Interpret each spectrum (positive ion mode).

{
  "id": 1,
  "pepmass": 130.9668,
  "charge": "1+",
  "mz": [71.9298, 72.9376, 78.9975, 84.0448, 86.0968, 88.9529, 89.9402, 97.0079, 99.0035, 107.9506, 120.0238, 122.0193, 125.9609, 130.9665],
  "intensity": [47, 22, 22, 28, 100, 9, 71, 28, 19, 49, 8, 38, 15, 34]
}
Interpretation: Reads as iron adduct ion (FeC2H5NO2+). Confidence 0.97. Eluted at 7.3 min.

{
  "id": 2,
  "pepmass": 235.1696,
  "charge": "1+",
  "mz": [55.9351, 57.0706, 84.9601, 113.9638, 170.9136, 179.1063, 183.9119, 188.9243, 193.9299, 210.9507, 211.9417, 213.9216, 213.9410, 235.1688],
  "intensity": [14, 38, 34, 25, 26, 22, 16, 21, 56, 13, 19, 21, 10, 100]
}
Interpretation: C15H23O2+; most likely C15H22O2 as [M+H]+. No structure assigned. Much of the strong signal is not assigned to this ion. Eluted at 7.3 min.

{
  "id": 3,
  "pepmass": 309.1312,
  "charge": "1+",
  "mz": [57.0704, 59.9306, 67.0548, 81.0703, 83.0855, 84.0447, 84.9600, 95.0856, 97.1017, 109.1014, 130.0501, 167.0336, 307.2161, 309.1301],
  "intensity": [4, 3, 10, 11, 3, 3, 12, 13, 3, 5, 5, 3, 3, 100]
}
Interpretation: Tentative composition C12H17N6O4+. Another ion of the same compound would help confirm this. Confidence 0.82. Eluted at 7.3 min.
Assigned peaks: 57.0704 = C4H9+; 67.0548 = C5H7+; 81.0703 = C6H9+; 83.0855 = C6H11+; 84.0447 = C4H6NO+; 95.0856 = C7H11+; 97.1017 = C7H13+; 109.1014 = C8H13+; 130.0501 = C5H8NO3+; 167.0336 = C8H7O4+; 309.1301 = C12H17N6O4+ precursor

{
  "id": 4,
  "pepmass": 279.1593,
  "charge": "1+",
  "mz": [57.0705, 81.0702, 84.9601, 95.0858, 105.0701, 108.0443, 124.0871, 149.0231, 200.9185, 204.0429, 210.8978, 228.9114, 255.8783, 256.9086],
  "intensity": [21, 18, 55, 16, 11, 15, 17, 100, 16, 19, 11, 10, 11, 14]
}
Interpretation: C16H23O4+; most likely C16H22O4 as [M+H]+. No structure assigned. Eluted at 7.3 min.

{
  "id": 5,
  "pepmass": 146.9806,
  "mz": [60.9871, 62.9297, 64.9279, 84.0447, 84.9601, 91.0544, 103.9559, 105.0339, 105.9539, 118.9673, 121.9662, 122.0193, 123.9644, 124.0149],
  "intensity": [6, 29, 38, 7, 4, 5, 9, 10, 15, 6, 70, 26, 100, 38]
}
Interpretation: Likely inorganic or metal-containing ion. This scan alone may not settle the call. Confidence 0.78. Eluted at 7.3 min.

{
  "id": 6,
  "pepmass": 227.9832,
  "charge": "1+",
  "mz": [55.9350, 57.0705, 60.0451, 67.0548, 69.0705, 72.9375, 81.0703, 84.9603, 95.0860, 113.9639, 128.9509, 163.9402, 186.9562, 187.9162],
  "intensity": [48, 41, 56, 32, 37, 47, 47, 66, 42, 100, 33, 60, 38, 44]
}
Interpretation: Reads as iron adduct ion (FeC7H7N3ONa+). Confidence 0.72. Eluted at 7.3 min.

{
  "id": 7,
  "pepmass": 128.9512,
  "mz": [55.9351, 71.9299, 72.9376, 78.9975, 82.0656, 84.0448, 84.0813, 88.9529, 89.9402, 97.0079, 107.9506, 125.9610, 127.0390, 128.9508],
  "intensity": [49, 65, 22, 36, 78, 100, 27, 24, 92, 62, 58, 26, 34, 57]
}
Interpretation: No annotation. Eluted at 7.3 min.

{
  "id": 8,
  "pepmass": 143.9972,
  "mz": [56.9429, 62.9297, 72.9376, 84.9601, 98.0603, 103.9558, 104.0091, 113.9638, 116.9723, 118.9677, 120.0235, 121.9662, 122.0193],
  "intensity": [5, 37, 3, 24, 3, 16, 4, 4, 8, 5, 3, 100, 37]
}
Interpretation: Likely inorganic or metal-containing ion. This scan alone may not settle the call. Confidence 0.78. Eluted at 7.3 min.

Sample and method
Acquired on: Q Exactive Plus
Method: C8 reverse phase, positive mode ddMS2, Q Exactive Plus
Run type: pooled QC
Study: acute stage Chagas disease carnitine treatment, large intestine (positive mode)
